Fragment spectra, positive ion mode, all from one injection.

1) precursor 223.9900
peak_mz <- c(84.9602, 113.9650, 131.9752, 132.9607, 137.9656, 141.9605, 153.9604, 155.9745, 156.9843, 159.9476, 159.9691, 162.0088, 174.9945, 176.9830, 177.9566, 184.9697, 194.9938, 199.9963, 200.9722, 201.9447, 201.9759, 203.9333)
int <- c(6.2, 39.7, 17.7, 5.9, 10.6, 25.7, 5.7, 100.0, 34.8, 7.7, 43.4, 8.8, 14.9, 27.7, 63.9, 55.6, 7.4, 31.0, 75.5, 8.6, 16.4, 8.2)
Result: Likely inorganic or metal-containing ion. tR 61 s.

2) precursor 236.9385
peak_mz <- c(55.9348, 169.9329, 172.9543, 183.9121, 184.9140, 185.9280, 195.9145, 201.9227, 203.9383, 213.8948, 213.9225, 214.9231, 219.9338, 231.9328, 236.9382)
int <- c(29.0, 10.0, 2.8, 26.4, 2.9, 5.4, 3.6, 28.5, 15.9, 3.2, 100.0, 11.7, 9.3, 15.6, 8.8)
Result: Likely inorganic or metal-containing ion. tR 62 s.

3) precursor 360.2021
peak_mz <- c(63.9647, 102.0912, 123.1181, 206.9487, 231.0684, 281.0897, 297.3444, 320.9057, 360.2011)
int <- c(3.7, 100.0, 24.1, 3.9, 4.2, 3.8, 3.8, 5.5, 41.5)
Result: Best ion formula, uncertain: C17H30NO7+. tR 62 s.
Assigned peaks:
  m/z 102.0912 C5H12NO+
  m/z 123.1181 C9H15+
  m/z 360.2011 C17H30NO7+ precursor

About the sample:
MS platform: Q Exactive
Study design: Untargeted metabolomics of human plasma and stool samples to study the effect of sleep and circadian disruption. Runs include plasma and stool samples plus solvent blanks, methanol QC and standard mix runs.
Run type: blank
Method: C18 RP-UHPLC, positive mode, Q Exactive
Data set: ONR HumanStudy
